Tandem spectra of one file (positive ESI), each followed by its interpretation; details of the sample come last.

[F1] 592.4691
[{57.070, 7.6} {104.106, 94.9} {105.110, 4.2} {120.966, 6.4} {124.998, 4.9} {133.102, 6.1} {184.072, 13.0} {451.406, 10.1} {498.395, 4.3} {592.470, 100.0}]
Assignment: Probably LPC O-24:1, C32H66NO6P, as [M+H]+. (p = 0.75). Eluted at 480 s.
Peak assignments: 592.470 C32H67NO6P+ precursor; 184.072 C5H15NO4P+; 104.106 C5H14NO+; 57.070 C4H9+

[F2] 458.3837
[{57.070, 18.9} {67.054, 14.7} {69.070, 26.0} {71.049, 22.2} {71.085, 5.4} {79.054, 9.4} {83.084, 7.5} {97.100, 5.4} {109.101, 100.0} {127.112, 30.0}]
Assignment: Likely formula C26H48O5 ([M+NH4]+, ion C26H52NO5+). (p = 0.83). Eluted at 486 s.
Peak assignments: 127.112 C8H15O+; 109.101 C8H13+; 83.084 C6H11+; 79.054 C6H7+; 71.085 C5H11+; 71.049 C4H7O+; 69.070 C5H9+; 67.054 C5H7+; 57.070 C4H9+

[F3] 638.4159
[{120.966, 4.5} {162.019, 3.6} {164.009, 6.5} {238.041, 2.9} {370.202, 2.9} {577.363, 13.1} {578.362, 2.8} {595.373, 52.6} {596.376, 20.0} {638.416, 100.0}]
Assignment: Probably PE O-28:3, C33H62NO7P, as [M+Na]+. A better scan would help confirm this. (p = 0.74). Eluted at 488 s.
Peak assignments: 638.416 C33H62NNaO7P+ precursor; 595.373 C31H57NaO7P+ loss of C2H5N; 577.363 C31H55NaO6P+ loss of C2H7NO; 164.009 C2H8NNaO4P+

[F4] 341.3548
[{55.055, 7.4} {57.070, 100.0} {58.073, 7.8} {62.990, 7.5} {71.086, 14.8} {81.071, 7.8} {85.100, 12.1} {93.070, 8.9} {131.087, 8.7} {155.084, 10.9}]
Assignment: Likely formula C21H44N2O ([M+H]+, ion C21H45N2O+). A better scan would help confirm this. (p = 0.82). Eluted at 494 s.
Possible structures for C21H44N2O [M+H]+ (probability): 44% 1-dodecyl-3-octylurea, CCCCCCCCCCCCNC(=O)NCCCCCCCC; 56% none of these
Peak assignments: 93.070 C7H9+; 85.100 C6H13+; 81.071 C6H9+; 71.086 C5H11+; 57.070 C4H9+; 55.055 C4H7+

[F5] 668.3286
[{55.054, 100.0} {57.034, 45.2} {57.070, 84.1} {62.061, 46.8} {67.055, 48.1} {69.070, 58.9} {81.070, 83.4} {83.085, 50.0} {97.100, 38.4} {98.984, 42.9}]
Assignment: Fragments with one fitting formula: 97.100 C7H13+, 83.085 C6H11+, 81.070 C6H9+, 69.070 C5H9+, 67.055 C5H7+, 57.070 C4H9+, 57.034 C3H5O+, 55.054 C4H7+. Ranked ion formulas (unconfirmed): C33H50NO13+, score 0.27. Eluted at 499 s.

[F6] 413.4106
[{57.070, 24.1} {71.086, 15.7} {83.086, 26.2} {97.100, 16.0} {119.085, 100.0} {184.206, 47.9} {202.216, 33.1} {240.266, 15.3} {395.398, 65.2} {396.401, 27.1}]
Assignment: Likely formula C25H52N2O2 ([M+H]+, ion C25H53N2O2+). (p = 0.84). Eluted at 500 s.
Peak assignments: 395.398 C25H51N2O+ loss of H2O; 240.266 C16H34N+ loss of C9H19NO2; 202.216 C12H28NO+; 184.206 C12H26N+; 119.085 C9H11+; 97.100 C7H13+; 83.086 C6H11+; 71.086 C5H11+; 57.070 C4H9+

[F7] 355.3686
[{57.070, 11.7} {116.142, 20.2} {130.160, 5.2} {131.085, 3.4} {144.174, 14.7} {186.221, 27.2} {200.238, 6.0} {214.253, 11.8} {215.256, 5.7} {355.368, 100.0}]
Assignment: Ion formula probably C22H47N2O+. (p = 0.79). Eluted at 506 s.
Possible structures for C22H46N2O [M+H]+ (probability): 14% 1-dodecyl-3-nonylurea, CCCCCCCCCCCCNC(=O)NCCCCCCCCC; 4% henicosylurea, CCCCCCCCCCCCCCCCCCCCCNC(N)=O; 82% none of these
Peak assignments: 355.368 C22H47N2O+ precursor; 214.253 C14H32N+ loss of C8H15NO; 186.221 C12H28N+ loss of C10H19NO; 144.174 C9H22N+; 130.160 C8H20N+; 116.142 C7H18N+; 57.070 C4H9+

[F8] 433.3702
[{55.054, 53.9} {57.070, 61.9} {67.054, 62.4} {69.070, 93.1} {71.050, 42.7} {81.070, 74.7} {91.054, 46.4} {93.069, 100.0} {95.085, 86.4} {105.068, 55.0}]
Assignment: Fragments with one fitting formula: 95.085 C7H11+, 93.069 C7H9+, 91.054 C7H7+, 81.070 C6H9+, 71.050 C4H7O+, 69.070 C5H9+, 67.054 C5H7+, 57.070 C4H9+, 55.054 C4H7+. Possible markers: 91.054 (benzyl or tropylium). Eluted at 511 s.

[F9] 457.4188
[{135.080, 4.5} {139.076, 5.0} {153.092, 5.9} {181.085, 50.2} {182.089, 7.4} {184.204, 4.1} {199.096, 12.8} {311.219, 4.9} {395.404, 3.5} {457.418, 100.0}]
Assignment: Fragments with one fitting formula: 135.080 C9H11O+. Eluted at 516 s.

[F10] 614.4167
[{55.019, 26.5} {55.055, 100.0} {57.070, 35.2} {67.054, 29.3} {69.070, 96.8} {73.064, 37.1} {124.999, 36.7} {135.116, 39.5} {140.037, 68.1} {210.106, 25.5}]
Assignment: Tentatively the lipid LPE 26:1 (C31H62NO7P, [M+Na]+). A better scan would help confirm this. (p = 0.69). Eluted at 517 s.
Peak assignments: 135.116 C10H15+; 69.070 C5H9+; 67.054 C5H7+; 57.070 C4H9+; 55.055 C4H7+; 55.019 C3H3O+

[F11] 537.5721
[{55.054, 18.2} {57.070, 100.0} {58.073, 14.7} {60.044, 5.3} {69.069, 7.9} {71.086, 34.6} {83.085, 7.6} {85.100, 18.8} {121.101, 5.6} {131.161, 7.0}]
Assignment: Ion formula probably C35H73N2O+. (p = 0.59). Eluted at 520 s.
Peak assignments: 121.101 C9H13+; 85.100 C6H13+; 83.085 C6H11+; 71.086 C5H11+; 69.069 C5H9+; 60.044 C2H6NO+; 57.070 C4H9+; 55.054 C4H7+

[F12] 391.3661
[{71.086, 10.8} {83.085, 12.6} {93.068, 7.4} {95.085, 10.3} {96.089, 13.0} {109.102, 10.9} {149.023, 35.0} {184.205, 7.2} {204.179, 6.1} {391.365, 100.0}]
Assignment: Fragments with one fitting formula: 95.085 C7H11+, 83.085 C6H11+. Eluted at 536 s.

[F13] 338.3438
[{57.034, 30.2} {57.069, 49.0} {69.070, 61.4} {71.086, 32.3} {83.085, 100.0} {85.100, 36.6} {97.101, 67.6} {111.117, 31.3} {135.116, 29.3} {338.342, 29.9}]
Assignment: Probably FA 22:1 amide, C22H43NO, as [M+H]+. (p = 0.87). Eluted at 539 s.
Peak assignments: 338.342 C22H44NO+ precursor; 135.116 C10H15+; 111.117 C8H15+; 97.101 C7H13+; 85.100 C6H13+; 83.085 C6H11+; 71.086 C5H11+; 69.070 C5H9+; 57.069 C4H9+; 57.034 C3H5O+

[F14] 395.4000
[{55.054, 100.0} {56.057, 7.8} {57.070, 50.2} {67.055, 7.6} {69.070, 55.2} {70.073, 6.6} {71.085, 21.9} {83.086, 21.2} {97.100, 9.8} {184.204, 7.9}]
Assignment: Ion formula probably C25H51N2O+. (p = 0.70). Eluted at 552 s.
Peak assignments: 184.204 C12H26N+; 97.100 C7H13+; 83.086 C6H11+; 71.085 C5H11+; 69.070 C5H9+; 67.055 C5H7+; 57.070 C4H9+; 55.054 C4H7+

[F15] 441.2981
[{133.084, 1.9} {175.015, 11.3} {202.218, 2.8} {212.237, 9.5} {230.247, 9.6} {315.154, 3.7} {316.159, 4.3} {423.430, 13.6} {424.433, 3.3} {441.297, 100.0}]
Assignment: Ion formula probably C26H42NaO4+. Eluted at 558 s.

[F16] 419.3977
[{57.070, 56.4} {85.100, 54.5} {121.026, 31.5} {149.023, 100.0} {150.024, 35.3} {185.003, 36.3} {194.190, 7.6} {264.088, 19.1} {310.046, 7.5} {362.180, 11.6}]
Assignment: Fragments with one fitting formula: 85.100 C6H13+, 57.070 C4H9+. Eluted at 583 s.

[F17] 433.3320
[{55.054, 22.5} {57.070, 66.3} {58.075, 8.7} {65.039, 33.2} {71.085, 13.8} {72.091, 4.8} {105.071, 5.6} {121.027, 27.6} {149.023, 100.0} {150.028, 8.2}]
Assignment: Likely formula C27H44O4 ([M+H]+, ion C27H45O4+). Likely class: Benzene and substituted derivatives. (p = 0.97). Eluted at 594 s.
Possible structures for C27H44O4 [M+H]+ (probability): 17% CC(C)CCCCCCCCOC(=O)c1ccccc1C(=O)OCCCCCC(C)C; 14% CC(C)CCCCCCCOC(=O)c1ccccc1C(=O)OCCCCCCC(C)C; 10% 2-O-decyl 1-O-nonyl benzene-1,2-dicarboxylate, CCCCCCCCCCOC(=O)c1ccccc1C(=O)OCCCCCCCCC; 5% 2-O-(8-methylnonyl) 1-O-nonyl benzene-1,2-dicarboxylate, CCCCCCCCCOC(=O)c1ccccc1C(=O)OCCCCCCCC(C)C; 54% none of these
Peak assignments: 149.023 C8H5O3+; 121.027 C7H5O2+; 71.085 C5H11+; 65.039 C5H5+; 57.070 C4H9+; 55.054 C4H7+

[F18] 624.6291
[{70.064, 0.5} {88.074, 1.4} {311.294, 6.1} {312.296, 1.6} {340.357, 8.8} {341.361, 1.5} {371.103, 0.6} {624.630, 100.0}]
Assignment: [M+H]+ of C40H81NO3; probably 2-[2-hydroxyethyl(octadecyl)amino]ethyl octadecanoate, CCCCCCCCCCCCCCCCCCN(CCO)CCOC(=O)CCCCCCCCCCCCCCCCC or a near isomer. Likely class: Fatty Acyls. (p = 0.70). Eluted at 622 s.
Possible structures for C40H81NO3 [M+H]+ (probability): 70% 2-[2-hydroxyethyl(octadecyl)amino]ethyl octadecanoate, CCCCCCCCCCCCCCCCCCN(CCO)CCOC(=O)CCCCCCCCCCCCCCCCC; 30% none of these
Peak assignments: 624.630 C40H82NO3+ precursor; 340.357 C22H46NO+; 311.294 C20H39O2+; 88.074 C4H10NO+; 70.064 C4H8N+

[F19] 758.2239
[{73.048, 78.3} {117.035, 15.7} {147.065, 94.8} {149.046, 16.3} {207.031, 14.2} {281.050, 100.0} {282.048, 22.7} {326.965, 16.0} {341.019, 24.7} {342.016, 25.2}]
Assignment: Reads as siloxane background ion. (p = 0.95). Eluted at 633 s.

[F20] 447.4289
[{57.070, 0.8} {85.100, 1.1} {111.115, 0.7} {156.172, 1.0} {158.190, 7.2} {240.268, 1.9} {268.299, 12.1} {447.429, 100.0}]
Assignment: Ion formula probably C27H56N2NaO+. This ion alone may not settle the call. (p = 0.86). Eluted at 641 s.
Peak assignments: 447.429 C27H56N2NaO+ precursor; 268.299 C18H38N+ loss of C9H18NNaO; 240.268 C16H34N+; 158.190 C10H24N+; 85.100 C6H13+; 57.070 C4H9+

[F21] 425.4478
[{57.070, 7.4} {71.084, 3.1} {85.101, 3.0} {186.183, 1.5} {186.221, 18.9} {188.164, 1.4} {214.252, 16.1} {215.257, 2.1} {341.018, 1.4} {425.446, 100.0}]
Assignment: [M+H]+ of C27H56N2O; a weak lead is 1-dodecyl-3-tetradecylurea, CCCCCCCCCCCCCCNC(=O)NCCCCCCCCCCCC or something close to it. A better scan would help confirm this. (p = 0.56). Eluted at 656 s.
Possible structures for C27H56N2O [M+H]+ (probability): 56% 1-dodecyl-3-tetradecylurea, CCCCCCCCCCCCCCNC(=O)NCCCCCCCCCCCC; 44% none of these
Peak assignments: 425.446 C27H57N2O+ precursor; 214.252 C14H32N+; 186.221 C12H28N+; 85.101 C6H13+; 57.070 C4H9+

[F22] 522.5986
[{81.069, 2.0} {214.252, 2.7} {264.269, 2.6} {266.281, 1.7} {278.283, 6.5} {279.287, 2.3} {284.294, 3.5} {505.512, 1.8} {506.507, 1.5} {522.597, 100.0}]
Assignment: Ion formula probably C36H76N+. Eluted at 656 s.

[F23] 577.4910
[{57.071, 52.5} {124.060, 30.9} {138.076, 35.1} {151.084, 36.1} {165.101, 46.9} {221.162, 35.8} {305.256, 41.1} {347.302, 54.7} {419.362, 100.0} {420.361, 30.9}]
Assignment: Fragments with one fitting formula: 57.071 C4H9+. Eluted at 663 s.

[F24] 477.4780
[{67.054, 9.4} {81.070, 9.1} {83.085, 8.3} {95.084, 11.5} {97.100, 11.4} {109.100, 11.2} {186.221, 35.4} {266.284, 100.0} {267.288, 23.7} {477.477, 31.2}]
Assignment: Likely formula C31H60N2O ([M+H]+, ion C31H61N2O+). (p = 0.89). Eluted at 668 s.
Possible structures for C31H60N2O [M+H]+ (probability): 19% CCCCCC=CCC=CCCCCCCCCNC(=O)NCCCCCCCCCCCC (in silico); 81% none of these
Peak assignments: 477.477 C31H61N2O+ precursor; 266.284 C18H36N+; 186.221 C12H28N+; 109.100 C8H13+; 97.100 C7H13+; 95.084 C7H11+; 83.085 C6H11+; 81.070 C6H9+; 67.054 C5H7+

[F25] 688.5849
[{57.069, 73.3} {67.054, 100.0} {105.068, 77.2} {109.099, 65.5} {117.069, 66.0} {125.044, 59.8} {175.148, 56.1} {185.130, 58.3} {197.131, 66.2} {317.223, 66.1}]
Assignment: Ion formula probably C43H78NO5+. A better scan would help confirm this. Eluted at 670 s.

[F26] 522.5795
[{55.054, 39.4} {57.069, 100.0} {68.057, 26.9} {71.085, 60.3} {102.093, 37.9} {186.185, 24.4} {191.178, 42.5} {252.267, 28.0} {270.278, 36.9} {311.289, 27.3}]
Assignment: Fragments with one fitting formula: 71.085 C5H11+, 57.069 C4H9+, 55.054 C4H7+. Eluted at 675 s.

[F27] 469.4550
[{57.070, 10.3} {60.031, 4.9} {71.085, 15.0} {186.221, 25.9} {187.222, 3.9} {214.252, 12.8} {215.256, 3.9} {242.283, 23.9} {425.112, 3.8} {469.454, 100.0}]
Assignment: Fragments with one fitting formula: 71.085 C5H11+, 57.070 C4H9+. Eluted at 691 s.

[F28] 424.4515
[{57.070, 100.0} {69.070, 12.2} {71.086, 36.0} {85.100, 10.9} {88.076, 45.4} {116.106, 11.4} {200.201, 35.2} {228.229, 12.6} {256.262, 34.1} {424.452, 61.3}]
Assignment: Likely formula C28H57NO ([M+H]+, ion C28H58NO+). Likely class: Fatty Acyls. (p = 0.97). Eluted at 695 s.
Possible structures for C28H57NO [M+H]+ (probability): 13% N-dodecylhexadecanamide, CCCCCCCCCCCCCCCC(=O)NCCCCCCCCCCCC; 13% N-hexadecyldodecanamide, CCCCCCCCCCCCCCCCNC(=O)CCCCCCCCCCC; 6% N-tetradecyltetradecanamide, CCCCCCCCCCCCCCNC(=O)CCCCCCCCCCCCC; 68% none of these
Peak assignments: 424.452 C28H58NO+ precursor; 256.262 C16H34NO+ loss of C12H24; 200.201 C12H26NO+; 116.106 C6H14NO+; 88.076 C4H10NO+; 85.100 C6H13+; 71.086 C5H11+; 69.070 C5H9+; 57.070 C4H9+

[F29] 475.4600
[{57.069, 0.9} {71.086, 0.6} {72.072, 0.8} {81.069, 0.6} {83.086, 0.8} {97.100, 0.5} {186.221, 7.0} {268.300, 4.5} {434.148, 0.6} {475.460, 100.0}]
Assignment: Likely formula C29H60N2O ([M+Na]+, ion C29H60N2NaO+). This ion alone may not settle the call. (p = 0.84). Eluted at 699 s.
Peak assignments: 475.460 C29H60N2NaO+ precursor; 268.300 C18H38N+; 186.221 C12H28N+; 97.100 C7H13+; 83.086 C6H11+; 81.069 C6H9+; 71.086 C5H11+; 57.069 C4H9+

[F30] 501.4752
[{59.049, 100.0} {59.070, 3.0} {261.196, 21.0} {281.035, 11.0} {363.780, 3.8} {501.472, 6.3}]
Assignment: Likely formula C31H62N2O ([M+Na]+, ion C31H62N2NaO+). This ion alone may not settle the call. (p = 0.87). Eluted at 704 s.
Peak assignments: 501.472 C31H62N2NaO+ precursor; 59.049 C3H7O+

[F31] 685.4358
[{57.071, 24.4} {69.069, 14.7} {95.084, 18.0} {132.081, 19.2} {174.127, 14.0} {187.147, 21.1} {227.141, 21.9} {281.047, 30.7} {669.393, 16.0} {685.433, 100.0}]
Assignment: Ion formula C42H63NaO4P+; adduct and structure open. This ion alone may not settle the call. Eluted at 712 s.

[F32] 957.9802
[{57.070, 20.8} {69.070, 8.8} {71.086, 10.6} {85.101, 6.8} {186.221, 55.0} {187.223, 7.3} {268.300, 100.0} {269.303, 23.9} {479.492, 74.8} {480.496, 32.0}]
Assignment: Likely formula C31H62N2O ([2M+H]+, ion C62H125N4O2+). This ion alone may not settle the call. (p = 0.81). Eluted at 719 s.
Peak assignments: 479.492 C31H63N2O+; 268.300 C18H38N+; 186.221 C12H28N+; 85.101 C6H13+; 71.086 C5H11+; 69.070 C5H9+; 57.070 C4H9+

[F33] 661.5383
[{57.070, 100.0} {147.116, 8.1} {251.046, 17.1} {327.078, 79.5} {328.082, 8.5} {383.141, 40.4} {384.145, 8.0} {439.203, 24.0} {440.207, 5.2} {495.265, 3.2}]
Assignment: Ion formula probably C39H74NaO6+. A better scan would help confirm this. Eluted at 720 s.

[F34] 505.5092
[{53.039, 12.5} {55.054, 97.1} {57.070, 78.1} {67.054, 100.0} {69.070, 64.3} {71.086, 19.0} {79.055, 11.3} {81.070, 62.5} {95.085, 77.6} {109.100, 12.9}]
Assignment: Ion formula probably C33H65N2O+. A better scan would help confirm this. (p = 0.69). Eluted at 736 s.
Possible structures for C33H64N2O [M+H]+ (probability): 11% CCCCCC=CCC=CCCCCCCCCNC(=O)NCCCCCCCCCCCCCC (in silico); 89% none of these
Peak assignments: 109.100 C8H13+; 95.085 C7H11+; 81.070 C6H9+; 71.086 C5H11+; 69.070 C5H9+; 67.054 C5H7+; 57.070 C4H9+; 55.054 C4H7+; 53.039 C4H5+

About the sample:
Species: Tunicata
Mass spectrometer: 6545 Q-TOF LC/MS
Preparation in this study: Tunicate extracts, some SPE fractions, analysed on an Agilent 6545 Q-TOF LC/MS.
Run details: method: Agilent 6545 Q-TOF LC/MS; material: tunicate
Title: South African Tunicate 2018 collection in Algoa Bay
